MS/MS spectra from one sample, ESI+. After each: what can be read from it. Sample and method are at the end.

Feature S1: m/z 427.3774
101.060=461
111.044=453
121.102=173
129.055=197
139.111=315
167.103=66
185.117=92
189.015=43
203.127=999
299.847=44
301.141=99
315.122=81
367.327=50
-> No confident formula. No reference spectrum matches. Retention 8.3 min.

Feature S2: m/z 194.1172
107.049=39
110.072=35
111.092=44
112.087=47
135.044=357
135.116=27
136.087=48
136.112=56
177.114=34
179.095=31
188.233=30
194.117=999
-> No confident formula. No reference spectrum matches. Retention 8.3 min.

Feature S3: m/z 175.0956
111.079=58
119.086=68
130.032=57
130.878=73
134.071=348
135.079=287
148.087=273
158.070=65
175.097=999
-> No confident formula. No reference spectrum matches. Retention 8.6 min.

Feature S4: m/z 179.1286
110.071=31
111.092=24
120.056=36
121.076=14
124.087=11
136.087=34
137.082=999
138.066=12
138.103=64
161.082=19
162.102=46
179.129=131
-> No confident formula. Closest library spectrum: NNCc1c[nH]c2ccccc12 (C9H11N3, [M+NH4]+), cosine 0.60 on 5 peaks; too weak to name it. Retention 8.6 min.

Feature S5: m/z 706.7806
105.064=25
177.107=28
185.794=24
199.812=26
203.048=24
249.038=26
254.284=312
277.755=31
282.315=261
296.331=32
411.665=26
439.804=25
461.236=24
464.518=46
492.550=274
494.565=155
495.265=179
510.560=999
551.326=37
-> No confident formula. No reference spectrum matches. Retention 9.0 min.

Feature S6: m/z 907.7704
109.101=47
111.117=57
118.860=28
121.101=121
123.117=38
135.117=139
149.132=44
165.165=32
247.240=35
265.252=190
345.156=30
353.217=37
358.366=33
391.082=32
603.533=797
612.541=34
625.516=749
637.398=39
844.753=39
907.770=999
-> Fragments with one fitting formula: 111.117 C8H15+. No confident formula. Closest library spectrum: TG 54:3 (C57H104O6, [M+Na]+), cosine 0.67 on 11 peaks; too weak to name it. Retention 9.7 min.

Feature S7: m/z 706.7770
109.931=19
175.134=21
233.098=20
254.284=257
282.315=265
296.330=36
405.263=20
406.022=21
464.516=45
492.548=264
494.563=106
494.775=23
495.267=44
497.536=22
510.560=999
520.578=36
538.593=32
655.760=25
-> No confident formula. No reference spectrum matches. Retention 9.8 min.

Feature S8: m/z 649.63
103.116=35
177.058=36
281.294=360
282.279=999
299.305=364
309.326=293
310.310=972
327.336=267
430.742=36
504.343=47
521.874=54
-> No confident formula. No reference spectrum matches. Retention 10.0 min.

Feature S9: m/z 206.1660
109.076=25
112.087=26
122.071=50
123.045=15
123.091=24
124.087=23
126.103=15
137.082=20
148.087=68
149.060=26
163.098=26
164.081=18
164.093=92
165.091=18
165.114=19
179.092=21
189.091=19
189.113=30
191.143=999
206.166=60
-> No confident formula. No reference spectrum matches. Retention 10.2 min.

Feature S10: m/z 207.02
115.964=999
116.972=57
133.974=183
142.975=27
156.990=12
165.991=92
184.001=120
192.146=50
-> Reads as inorganic or metal-containing ion. Estimated probability 0.80. Retention 11.4 min.

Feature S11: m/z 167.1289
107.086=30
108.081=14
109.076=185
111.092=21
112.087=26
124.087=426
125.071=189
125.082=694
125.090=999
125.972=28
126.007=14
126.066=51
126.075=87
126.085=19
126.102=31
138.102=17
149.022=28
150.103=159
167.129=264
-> No confident formula. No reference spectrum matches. Retention 11.5 min.

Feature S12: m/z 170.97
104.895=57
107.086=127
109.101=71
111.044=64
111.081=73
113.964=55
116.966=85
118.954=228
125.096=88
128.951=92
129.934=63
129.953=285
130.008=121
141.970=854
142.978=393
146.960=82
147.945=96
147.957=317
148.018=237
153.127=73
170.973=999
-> Reads as inorganic or metal-containing ion. Estimated probability 0.80. Retention 11.7 min.

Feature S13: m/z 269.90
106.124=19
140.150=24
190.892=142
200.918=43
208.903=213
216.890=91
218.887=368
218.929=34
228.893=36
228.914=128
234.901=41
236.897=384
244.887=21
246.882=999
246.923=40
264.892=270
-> Reads as inorganic or metal-containing ion. Estimated probability 0.80. Retention 11.9 min.

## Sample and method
Instrument: qExactive
Method: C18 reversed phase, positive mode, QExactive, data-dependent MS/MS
Run type: blank
Project: Fermentation Festival Samples GNPS
